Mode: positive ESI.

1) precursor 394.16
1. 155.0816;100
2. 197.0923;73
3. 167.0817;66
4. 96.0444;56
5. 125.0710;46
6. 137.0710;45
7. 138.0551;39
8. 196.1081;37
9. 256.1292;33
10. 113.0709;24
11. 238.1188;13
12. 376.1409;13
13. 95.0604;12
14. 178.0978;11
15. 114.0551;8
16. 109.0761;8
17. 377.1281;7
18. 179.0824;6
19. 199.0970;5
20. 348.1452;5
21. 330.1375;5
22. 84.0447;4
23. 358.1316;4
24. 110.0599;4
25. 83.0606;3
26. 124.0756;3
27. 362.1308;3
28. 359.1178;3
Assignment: Fragments with one fitting formula: 167.0817 C8H11N2O2+, 155.0816 C7H11N2O2+, 138.0551 C7H8NO2+, 137.0710 C7H9N2O+, 125.0710 C6H9N2O+, 114.0551 C5H8NO2+, 113.0709 C5H9N2O+, 109.0761 C6H9N2+, 96.0444 C5H6NO+, 95.0604 C5H7N2+. Retention time: 199 s.

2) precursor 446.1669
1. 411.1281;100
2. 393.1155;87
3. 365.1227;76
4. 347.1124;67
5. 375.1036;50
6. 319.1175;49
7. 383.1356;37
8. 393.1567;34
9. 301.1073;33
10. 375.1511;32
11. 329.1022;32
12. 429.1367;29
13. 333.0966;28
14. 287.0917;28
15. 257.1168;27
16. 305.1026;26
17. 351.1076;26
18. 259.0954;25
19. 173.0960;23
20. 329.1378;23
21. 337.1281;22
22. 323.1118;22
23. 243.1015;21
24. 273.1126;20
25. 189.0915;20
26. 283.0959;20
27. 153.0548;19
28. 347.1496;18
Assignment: Fragments with one fitting formula: 153.0548 C8H9O3+. Retention time: 203 s.

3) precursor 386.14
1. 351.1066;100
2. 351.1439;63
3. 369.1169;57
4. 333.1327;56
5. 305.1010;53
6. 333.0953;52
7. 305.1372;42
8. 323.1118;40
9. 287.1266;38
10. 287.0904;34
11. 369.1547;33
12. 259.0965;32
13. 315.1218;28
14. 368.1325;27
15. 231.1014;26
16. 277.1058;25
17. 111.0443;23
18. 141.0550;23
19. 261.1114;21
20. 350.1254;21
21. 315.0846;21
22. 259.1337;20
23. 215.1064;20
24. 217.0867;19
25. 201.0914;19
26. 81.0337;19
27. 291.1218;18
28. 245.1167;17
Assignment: Fragments with one fitting formula: 141.0550 C7H9O3+, 111.0443 C6H7O2+, 81.0337 C5H5O+. Retention time: 209 s.

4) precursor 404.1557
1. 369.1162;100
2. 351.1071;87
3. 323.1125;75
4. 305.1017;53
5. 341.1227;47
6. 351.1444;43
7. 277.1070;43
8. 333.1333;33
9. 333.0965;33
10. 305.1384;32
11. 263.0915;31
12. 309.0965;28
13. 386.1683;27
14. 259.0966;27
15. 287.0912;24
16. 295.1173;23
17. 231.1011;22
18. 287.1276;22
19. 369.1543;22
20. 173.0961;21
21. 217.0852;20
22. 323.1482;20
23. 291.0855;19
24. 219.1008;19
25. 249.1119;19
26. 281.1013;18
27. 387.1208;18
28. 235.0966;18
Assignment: Unknown. Retention time: 209 s.

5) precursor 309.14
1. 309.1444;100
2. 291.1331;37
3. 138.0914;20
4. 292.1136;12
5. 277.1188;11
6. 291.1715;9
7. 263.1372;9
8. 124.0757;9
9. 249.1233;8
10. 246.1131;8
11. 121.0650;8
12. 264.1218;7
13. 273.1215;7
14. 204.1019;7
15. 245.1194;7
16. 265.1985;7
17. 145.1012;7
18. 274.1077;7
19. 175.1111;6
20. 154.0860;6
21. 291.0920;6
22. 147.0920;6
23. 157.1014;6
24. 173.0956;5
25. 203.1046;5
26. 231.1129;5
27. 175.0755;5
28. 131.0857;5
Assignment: Probably not a sample metabolite as such: calcium adduct ion, CaC10H27N3O3S+. Retention time: 202 s.

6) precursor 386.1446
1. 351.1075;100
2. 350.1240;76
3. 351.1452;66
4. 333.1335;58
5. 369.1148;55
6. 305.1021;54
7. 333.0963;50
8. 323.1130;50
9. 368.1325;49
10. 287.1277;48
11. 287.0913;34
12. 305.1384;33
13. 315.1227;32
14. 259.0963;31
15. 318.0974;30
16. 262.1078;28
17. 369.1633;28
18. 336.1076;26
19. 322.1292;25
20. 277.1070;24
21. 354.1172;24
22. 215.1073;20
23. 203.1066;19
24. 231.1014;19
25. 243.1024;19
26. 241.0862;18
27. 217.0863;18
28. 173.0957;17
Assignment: No annotation. Retention time: 203 s.

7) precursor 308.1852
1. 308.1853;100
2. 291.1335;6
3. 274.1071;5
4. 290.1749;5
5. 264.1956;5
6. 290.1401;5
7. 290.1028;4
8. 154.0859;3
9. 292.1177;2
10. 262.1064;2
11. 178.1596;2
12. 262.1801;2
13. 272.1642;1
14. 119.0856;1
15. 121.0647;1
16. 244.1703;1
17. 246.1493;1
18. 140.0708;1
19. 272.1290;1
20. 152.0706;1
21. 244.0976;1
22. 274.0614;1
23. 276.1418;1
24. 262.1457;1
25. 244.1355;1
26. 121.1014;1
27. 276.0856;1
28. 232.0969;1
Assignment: Fragments with one fitting formula: 152.0706 C8H10NO2+, 140.0708 C7H10NO2+, 121.1014 C9H13+, 121.0647 C8H9O+, 119.0856 C9H11+. Retention time: 203 s.

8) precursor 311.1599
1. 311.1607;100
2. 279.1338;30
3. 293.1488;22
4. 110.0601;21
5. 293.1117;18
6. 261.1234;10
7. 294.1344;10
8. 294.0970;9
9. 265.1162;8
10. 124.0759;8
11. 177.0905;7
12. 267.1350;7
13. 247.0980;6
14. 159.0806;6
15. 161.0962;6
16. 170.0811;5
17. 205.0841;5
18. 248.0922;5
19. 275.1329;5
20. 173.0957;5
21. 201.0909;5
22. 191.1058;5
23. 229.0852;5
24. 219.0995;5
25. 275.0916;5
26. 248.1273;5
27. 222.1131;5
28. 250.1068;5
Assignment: Likely metal adduct ion. Retention time: 198 s.

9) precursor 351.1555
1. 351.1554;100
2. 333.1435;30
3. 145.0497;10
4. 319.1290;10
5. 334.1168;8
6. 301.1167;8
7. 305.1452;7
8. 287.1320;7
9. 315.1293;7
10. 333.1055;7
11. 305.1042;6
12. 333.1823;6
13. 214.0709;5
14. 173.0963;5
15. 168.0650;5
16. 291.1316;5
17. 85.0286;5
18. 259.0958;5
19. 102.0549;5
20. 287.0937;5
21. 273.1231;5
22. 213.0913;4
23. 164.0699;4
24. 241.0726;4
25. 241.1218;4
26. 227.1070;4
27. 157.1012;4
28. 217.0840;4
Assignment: Fragments with one fitting formula: 157.1012 C12H13+, 145.0497 C6H9O4+, 102.0549 C4H8NO2+, 85.0286 C4H5O2+. Retention time: 202 s.

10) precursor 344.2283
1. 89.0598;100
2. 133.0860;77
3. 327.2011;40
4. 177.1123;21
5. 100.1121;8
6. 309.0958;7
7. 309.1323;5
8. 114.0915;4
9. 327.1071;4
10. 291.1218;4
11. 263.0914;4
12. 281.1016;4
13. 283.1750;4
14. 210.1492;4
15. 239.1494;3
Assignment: Fragments with one fitting formula: 133.0860 C6H13O3+, 100.1121 C6H14N+, 89.0598 C4H9O2+. Retention time: 198 s.

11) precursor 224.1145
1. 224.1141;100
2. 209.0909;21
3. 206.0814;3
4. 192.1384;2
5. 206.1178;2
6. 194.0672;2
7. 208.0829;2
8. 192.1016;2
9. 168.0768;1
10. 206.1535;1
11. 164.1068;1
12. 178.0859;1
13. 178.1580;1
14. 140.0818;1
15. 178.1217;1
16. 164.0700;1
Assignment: Fragments with one fitting formula: 168.0768 C7H10N3O2+. Retention time: 199 s.

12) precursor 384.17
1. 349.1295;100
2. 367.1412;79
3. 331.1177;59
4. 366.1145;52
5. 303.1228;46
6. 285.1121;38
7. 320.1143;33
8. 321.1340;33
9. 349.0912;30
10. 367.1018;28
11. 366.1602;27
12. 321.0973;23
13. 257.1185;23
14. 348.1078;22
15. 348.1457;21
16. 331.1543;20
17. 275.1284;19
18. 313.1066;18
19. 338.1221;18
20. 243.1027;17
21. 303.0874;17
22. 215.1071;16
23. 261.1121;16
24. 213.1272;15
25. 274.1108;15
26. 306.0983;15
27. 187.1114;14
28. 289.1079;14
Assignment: Not annotated. Retention time: 210 s.

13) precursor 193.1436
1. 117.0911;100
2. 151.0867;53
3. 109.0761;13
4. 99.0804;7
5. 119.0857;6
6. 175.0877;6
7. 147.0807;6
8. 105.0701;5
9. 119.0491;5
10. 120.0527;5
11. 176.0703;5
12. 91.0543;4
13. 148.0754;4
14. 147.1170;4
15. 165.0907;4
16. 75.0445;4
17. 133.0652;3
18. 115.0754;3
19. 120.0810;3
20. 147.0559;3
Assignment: Fragments with one fitting formula: 117.0911 C6H13O2+, 109.0761 C6H9N2+. Retention time: 207 s.

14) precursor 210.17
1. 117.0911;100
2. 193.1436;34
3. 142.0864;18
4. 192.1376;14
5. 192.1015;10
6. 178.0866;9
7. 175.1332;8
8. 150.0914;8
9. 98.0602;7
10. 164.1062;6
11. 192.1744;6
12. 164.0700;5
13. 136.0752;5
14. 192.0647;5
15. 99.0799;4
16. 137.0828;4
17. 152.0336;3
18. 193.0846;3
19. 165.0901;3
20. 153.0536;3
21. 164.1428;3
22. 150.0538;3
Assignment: Unassigned. Retention time: 208 s.

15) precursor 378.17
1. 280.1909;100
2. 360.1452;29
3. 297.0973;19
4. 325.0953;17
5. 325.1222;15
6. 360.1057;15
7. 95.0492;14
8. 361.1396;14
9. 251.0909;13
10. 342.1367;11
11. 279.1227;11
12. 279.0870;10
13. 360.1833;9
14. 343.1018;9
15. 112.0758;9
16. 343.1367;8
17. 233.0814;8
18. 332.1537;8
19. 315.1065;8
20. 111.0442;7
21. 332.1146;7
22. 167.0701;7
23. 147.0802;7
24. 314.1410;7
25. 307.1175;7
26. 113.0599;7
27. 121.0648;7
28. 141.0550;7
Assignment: Fragments with one fitting formula: 141.0550 C7H9O3+, 121.0648 C8H9O+, 113.0599 C6H9O2+, 112.0758 C6H10NO+, 111.0442 C6H7O2+, 95.0492 C6H7O+. Retention time: 206 s.

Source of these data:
Source given for the study: environmental samples
Mass spectrometer: Q Exactive
Preparation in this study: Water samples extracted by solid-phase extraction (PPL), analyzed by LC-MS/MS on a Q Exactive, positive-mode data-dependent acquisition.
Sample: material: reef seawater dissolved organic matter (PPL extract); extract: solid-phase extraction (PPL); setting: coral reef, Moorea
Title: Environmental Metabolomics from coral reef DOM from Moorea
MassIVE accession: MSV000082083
